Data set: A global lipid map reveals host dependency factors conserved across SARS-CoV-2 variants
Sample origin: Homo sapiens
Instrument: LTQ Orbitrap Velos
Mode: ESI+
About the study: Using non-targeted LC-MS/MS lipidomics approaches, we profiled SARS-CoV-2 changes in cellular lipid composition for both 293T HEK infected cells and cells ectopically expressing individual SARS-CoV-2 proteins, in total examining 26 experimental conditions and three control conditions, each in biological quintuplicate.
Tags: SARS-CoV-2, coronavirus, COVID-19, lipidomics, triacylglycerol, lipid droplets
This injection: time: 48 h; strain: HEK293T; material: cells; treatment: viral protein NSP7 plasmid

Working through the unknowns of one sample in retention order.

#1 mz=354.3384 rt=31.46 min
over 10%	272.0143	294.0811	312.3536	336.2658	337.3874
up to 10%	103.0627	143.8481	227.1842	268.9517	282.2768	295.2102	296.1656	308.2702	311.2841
Tentative composition C22H44NO2+. Much of the strong signal is not assigned to this ion.

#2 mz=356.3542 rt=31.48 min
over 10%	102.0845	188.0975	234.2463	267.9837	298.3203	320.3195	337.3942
The ion is C22H46NO2+. Much of the strong signal is not assigned to this ion.

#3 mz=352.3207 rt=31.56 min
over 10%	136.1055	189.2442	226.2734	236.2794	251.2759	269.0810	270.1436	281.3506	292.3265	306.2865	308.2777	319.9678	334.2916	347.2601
Tentative composition C20H43NNaO2+. This ion alone may not settle the call. Much of the strong signal is not assigned to this ion.

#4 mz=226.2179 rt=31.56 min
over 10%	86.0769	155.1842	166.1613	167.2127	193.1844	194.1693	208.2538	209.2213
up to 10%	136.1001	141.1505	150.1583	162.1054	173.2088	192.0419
Tentative composition C14H28NO+. A better scan would help confirm this. Much of the strong signal is not assigned to this ion.

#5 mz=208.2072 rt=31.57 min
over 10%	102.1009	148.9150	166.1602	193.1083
The ion is C14H26N+. Much of the strong signal is not assigned to this ion.

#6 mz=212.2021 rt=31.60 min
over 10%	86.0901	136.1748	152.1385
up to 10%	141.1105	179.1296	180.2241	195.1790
Tentative composition C13H26NO+. Much of the strong signal is not assigned to this ion.

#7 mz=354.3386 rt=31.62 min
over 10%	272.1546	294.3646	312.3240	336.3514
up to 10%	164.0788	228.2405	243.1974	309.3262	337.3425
Tentative composition C22H44NO2+. Much of the strong signal is not assigned to this ion.

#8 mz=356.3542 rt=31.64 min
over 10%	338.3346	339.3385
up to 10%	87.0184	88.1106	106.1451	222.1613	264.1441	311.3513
The ion is C22H46NO2+. Much of the strong signal is not assigned to this ion.

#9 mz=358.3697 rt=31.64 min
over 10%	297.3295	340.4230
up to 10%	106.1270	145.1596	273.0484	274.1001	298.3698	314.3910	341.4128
The ion is C22H48NO2+. A better scan would help confirm this. Much of the strong signal is not assigned to this ion.

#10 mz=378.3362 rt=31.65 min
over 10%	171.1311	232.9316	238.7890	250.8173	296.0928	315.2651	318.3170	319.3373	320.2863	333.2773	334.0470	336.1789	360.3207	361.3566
Tentative composition C22H45NNaO2+. This ion alone may not settle the call. Much of the strong signal is not assigned to this ion.

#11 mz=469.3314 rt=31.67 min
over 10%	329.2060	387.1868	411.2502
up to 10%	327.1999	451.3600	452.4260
Tentative composition C28H46NaO4+. A better scan would help confirm this.

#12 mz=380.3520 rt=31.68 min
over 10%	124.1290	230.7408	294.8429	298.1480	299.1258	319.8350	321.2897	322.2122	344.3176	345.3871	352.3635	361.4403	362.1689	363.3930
Tentative composition C22H47NNaO2+. This ion alone may not settle the call.

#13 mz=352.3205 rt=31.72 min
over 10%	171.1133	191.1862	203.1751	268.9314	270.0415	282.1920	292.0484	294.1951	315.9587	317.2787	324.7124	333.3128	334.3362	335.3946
Tentative composition C20H43NNaO2+. This ion alone may not settle the call. Much of the strong signal is not assigned to this ion.

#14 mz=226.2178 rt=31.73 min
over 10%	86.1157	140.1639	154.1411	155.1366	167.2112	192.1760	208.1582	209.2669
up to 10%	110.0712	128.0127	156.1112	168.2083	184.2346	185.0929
Tentative composition C14H28NO+. A better scan would help confirm this. Much of the strong signal is not assigned to this ion.

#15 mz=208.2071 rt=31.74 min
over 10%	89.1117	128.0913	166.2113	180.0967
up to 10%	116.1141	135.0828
Tentative composition C14H26N+. Much of the strong signal is not assigned to this ion.
